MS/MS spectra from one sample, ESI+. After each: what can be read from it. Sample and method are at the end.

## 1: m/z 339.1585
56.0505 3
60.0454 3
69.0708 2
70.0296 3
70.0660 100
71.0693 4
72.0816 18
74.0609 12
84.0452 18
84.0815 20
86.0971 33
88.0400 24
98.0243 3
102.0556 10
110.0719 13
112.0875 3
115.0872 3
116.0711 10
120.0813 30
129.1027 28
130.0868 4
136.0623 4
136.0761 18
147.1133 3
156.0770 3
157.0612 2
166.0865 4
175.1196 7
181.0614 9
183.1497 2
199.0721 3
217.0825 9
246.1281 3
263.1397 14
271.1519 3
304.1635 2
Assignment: By mass alone: 120.0813 C8H10N+, 116.0711 C5H10NO2+, 110.0719 C5H8N3+, 102.0556 C4H8NO2+, 88.0400 C3H6NO2+, 86.0971 C5H12N+, 84.0815 C5H10N+, 84.0452 C4H6NO+, 74.0609 C3H8NO+, 72.0816 C4H10N+, 70.0660 C4H8N+. It comes off at 7.9 min.

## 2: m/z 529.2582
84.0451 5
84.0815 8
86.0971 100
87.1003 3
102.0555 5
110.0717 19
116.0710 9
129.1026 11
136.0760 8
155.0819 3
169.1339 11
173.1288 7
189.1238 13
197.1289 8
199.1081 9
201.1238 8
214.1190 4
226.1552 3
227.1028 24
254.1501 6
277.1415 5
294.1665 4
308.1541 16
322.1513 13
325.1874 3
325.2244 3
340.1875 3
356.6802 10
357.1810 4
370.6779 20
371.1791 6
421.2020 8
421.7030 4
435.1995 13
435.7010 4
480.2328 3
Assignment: By mass alone: 116.0710 C5H10NO2+, 110.0717 C5H8N3+, 86.0971 C5H12N+, 84.0815 C5H10N+. It comes off at 7.9 min.

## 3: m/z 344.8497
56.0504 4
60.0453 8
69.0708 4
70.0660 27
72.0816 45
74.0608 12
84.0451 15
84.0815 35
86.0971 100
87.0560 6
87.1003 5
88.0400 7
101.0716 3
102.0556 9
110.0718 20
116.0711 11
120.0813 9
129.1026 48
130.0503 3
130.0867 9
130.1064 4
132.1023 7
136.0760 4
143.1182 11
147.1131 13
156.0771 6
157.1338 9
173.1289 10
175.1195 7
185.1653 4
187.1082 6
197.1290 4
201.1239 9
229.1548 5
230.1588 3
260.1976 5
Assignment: By mass alone: 120.0813 C8H10N+, 116.0711 C5H10NO2+, 110.0718 C5H8N3+, 102.0556 C4H8NO2+, 88.0400 C3H6NO2+, 87.0560 C3H7N2O+, 86.0971 C5H12N+, 84.0815 C5H10N+, 84.0451 C4H6NO+, 74.0608 C3H8NO+, 72.0816 C4H10N+, 70.0660 C4H8N+, 60.0453 C2H6NO+. It comes off at 7.9 min.

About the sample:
Sample origin: Mus musculus
Mass spectrometer: Q-Exactive
Preparation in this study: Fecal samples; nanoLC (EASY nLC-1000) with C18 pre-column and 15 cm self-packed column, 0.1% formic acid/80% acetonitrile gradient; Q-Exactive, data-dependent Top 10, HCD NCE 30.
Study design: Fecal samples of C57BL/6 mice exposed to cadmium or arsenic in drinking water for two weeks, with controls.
Medium: drinking water
Material: feces
Time: 2 weeks exposure
Strain: C57BL/6
Method: nanoLC Q-Exactive positive DDA
Dataset: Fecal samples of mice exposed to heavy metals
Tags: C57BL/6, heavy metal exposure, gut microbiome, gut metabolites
